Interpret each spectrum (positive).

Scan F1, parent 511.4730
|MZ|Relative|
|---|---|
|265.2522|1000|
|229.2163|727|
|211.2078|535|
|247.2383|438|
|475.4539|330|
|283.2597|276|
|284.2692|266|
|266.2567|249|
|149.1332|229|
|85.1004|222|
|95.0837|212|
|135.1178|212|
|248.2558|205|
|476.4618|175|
Best ion formula, uncertain: C32H63O4+. RT = 617 s

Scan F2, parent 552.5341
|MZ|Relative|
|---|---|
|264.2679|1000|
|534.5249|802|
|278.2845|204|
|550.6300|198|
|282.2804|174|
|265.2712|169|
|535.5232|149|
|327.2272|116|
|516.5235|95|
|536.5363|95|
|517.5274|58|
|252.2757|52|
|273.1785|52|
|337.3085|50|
Ion C35H70NO3+, likely [M+H]+ of C35H69NO3; structure open. RT = 614 s

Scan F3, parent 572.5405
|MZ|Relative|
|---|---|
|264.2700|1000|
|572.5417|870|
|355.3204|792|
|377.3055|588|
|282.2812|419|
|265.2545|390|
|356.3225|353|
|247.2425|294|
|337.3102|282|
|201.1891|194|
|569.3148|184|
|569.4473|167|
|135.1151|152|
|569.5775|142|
Best ion formula, uncertain: C38H70NO2+. RT = 610 s

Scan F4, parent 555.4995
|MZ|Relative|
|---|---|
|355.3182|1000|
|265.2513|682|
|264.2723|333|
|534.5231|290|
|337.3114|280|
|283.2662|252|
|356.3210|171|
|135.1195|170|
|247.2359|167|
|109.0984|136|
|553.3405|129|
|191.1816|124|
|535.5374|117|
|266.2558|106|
Composition C34H67O5+; not identified further. A better scan would help confirm this. Some main peaks are unassigned, so the spectrum may be mixed. RT = 609 s

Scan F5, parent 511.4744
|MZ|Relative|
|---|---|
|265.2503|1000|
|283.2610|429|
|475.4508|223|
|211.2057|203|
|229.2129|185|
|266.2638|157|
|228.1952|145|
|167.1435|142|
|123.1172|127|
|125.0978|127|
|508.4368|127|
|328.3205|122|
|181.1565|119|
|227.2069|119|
No formula scored well. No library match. RT = 616 s

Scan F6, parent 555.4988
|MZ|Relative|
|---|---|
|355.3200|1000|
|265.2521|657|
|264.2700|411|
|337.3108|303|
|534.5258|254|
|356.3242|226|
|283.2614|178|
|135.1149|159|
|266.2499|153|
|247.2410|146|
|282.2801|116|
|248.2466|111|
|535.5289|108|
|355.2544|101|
Best ion formula, uncertain: C34H67O5+. RT = 610 s

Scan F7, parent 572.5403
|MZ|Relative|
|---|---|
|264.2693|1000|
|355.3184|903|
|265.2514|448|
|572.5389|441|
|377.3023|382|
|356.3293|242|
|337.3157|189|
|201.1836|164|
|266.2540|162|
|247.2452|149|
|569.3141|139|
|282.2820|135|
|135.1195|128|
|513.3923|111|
Best ion formula, uncertain: C38H70NO2+. Some main peaks are unassigned, so the spectrum may be mixed. RT = 610 s

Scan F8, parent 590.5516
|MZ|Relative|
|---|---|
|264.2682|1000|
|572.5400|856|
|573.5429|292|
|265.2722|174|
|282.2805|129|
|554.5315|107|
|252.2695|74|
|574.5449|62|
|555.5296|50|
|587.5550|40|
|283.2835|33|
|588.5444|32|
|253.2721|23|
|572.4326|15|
A weak lead: Cer 38:3;O2, C38H71NO3, [M+H]+. Estimated probability 0.61. RT = 610 s.
Fragment ions: 264.2682 C18H34N+ | 572.5400 C38H70NO2+

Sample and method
Organism or sample type: Homo sapiens
Mass spectrometer: maXis
Study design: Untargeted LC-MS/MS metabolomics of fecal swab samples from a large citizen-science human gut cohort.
Clinical group: unhealthy (not otherwise specified)
Material: feces
Extract: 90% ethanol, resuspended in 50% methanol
Study: AmericanGut3K dataset
Keywords: Fecal
